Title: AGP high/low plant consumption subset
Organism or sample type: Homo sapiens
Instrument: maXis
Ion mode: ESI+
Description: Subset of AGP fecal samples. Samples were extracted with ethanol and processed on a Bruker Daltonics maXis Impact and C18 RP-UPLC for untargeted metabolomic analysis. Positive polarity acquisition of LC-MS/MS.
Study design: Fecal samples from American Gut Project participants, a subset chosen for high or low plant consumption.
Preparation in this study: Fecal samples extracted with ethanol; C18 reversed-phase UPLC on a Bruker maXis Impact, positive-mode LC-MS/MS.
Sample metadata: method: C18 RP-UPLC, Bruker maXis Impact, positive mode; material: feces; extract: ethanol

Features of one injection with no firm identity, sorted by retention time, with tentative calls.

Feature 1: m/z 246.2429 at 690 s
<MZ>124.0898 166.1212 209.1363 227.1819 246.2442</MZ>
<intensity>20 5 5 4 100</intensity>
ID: Tentative composition C14H32NO2+.

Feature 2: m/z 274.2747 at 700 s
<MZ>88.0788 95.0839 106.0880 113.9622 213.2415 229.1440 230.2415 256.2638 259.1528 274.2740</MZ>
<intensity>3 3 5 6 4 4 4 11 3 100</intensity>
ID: Tentative composition C16H36NO2+.

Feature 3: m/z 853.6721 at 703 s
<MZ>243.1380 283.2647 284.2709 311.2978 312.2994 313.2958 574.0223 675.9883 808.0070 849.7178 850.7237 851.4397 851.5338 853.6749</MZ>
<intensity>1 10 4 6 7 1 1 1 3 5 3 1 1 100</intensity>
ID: Tentative composition C48H94NaO10+. Another ion of the same compound would help confirm this.

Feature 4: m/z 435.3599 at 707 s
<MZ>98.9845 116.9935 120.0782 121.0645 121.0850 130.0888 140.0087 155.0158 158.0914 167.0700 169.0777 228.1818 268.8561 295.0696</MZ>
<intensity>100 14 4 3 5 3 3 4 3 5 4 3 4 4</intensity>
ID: Likely formula C24H51O4P ([M+H]+, ion C24H52O4P+). Likely class: Organic phosphoric acids and derivatives.
Fragment ions: 98.9845 H4O4P+
Chance of each structure for C24H51O4P [M+H]+: 0.33 Tris(2-ethylhexyl)phosphate, CCCCC(CC)COP(=O)(OCC(CC)CCCC)OCC(CC)CCCC; 0.03 didodecyl hydrogen phosphate, CCCCCCCCCCCCOP(=O)(O)OCCCCCCCCCCCC; 0.64 something else

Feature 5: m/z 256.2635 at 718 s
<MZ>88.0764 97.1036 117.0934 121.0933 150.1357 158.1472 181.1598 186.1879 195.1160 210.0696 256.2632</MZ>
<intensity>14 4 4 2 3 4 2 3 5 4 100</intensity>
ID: Likely formula C16H33NO ([M+H]+, ion C16H34NO+).

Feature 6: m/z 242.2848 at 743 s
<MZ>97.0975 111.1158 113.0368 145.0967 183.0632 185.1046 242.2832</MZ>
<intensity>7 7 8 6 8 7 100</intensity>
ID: Tentative composition C16H36N+.

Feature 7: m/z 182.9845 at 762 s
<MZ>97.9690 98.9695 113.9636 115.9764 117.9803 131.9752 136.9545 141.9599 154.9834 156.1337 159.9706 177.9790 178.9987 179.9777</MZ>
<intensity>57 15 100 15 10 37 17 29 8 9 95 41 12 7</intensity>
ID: Likely inorganic or metal-containing ion.

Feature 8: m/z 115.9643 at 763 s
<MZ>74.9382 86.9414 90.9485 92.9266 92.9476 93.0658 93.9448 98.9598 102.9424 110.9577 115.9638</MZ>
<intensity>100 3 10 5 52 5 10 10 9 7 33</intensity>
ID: Likely inorganic or metal-containing ion.

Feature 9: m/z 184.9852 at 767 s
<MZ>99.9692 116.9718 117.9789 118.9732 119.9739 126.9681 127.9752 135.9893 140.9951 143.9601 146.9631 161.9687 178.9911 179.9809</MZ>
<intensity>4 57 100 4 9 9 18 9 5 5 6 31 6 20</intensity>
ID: Likely inorganic or metal-containing ion.

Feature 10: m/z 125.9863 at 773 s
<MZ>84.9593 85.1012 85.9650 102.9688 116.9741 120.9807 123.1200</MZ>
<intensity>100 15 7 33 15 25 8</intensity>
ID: Likely inorganic or metal-containing ion.

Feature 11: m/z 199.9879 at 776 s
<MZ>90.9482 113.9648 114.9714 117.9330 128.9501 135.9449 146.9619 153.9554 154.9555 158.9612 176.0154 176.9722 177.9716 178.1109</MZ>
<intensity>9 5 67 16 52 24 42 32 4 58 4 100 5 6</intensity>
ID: Likely inorganic or metal-containing ion.

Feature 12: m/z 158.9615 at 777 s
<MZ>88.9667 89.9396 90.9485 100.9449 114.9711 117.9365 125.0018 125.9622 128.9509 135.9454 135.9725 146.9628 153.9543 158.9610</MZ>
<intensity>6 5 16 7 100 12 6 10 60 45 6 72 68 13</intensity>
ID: Likely inorganic or metal-containing ion.

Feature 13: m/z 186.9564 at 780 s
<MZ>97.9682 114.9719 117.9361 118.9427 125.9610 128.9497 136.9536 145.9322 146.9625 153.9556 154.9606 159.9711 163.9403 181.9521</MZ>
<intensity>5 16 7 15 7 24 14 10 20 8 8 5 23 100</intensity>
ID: Likely inorganic or metal-containing ion.

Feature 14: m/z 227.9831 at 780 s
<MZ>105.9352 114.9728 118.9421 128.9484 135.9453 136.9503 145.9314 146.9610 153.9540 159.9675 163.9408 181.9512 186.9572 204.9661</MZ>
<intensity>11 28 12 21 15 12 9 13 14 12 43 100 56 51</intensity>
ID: Likely inorganic or metal-containing ion.

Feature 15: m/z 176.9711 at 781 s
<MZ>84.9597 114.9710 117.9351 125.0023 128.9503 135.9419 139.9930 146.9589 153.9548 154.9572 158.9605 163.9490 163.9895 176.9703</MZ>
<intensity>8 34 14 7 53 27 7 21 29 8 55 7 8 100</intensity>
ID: Likely inorganic or metal-containing ion.

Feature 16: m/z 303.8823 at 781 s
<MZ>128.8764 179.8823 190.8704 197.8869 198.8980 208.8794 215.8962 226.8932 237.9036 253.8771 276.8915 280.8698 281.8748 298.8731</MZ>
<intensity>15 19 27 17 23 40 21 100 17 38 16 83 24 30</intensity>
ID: Likely inorganic or metal-containing ion.

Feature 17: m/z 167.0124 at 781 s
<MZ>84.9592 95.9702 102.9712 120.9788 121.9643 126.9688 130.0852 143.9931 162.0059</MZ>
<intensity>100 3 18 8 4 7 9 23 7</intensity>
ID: Likely inorganic or metal-containing ion.
